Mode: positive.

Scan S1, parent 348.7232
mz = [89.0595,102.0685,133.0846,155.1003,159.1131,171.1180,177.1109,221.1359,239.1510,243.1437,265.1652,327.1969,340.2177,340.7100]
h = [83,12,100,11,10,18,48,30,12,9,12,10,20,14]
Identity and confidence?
Fragments with one fitting formula: 89.0595 C4H9O2+. No formula scored well. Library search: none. Retention time: 3.1 min.

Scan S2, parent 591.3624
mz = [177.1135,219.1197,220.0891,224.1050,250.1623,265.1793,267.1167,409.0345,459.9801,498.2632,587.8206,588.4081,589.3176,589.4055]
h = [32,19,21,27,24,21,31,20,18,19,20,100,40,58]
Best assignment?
Best ion formula, uncertain: C26H55O14+. This scan alone may not settle the call. Much of the strong signal is not assigned to this ion. Retention time: 3.0 min.

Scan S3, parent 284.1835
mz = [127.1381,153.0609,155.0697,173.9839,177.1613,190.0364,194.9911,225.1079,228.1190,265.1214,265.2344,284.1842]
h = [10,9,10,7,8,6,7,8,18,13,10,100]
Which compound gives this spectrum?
Best ion formula, uncertain: C13H27NNaO4+. Another ion of the same compound would help confirm this. Retention time: 3.1 min.

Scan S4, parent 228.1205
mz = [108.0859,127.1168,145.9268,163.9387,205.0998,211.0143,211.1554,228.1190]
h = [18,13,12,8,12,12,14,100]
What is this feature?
The ion is C9H19NNaO4+. Another ion of the same compound would help confirm this. Retention time: 3.0 min.

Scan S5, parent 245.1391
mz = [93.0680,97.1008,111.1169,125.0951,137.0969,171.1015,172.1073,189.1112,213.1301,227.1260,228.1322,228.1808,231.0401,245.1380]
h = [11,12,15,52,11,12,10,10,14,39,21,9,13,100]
assignment = ["C7H9+ (C5H12O5 lost)","C7H13+ (C5H8O5 lost)","C8H15+ (C4H6O5 lost)","C8H13O+ (C4H8O4 lost)","C9H13O+ (C3H8O4 lost)","C9H15O3+ (C3H6O2 lost)","","C9H17O4+ (C3H4O lost)","","C12H19O4+ (H2O lost)","","","","precursor"]
What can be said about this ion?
The ion is C12H21O5+. This scan alone may not settle the call. Estimated probability 0.93. Retention time: 3.0 min.

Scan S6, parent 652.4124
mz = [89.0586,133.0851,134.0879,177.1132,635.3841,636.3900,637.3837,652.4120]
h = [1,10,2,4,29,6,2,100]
assignment = ["C4H9O2+","C6H13O3+","","C8H17O4+","C28H59O15+ (NH3 lost)","","","precursor"]
Annotation?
Tentatively HO-PEG14-OH, OCCOCCOCCOCCOCCOCCOCCOCCOCCOCCOCCOCCOCCOCCO (C28H58O15, [M+NH4]+). This scan alone may not settle the call. Estimated probability 0.50. Retention time: 3.0 min.
Ranked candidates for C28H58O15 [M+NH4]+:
HO-PEG14-OH, OCCOCCOCCOCCOCCOCCOCCOCCOCCOCCOCCOCCOCCOCCO (0.50)
something else (0.50)

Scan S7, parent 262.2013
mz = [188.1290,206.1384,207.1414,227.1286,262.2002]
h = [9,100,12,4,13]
assignment = ["C9H18NO3+ (C4H10O lost)","C9H20NO4+ (C4H8 lost)","","","precursor"]
Identity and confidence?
C13H28NO4+; most likely C13H27NO4 as [M+H]+. No structure assigned. Estimated probability 0.78. Retention time: 3.0 min.

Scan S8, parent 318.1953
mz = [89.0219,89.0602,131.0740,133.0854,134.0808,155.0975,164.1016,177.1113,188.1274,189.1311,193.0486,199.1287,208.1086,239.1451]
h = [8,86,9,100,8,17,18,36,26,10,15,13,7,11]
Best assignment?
Fragments with one fitting formula: 89.0602 C4H9O2+, 89.0219 C3H5O3+. No formula scored well. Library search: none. Retention time: 3.0 min.

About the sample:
Organism: Homo sapiens
Acquired on: maXis
Preparation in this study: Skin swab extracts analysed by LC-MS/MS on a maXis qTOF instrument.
Material: skin swab extract
Dataset: skin swabs
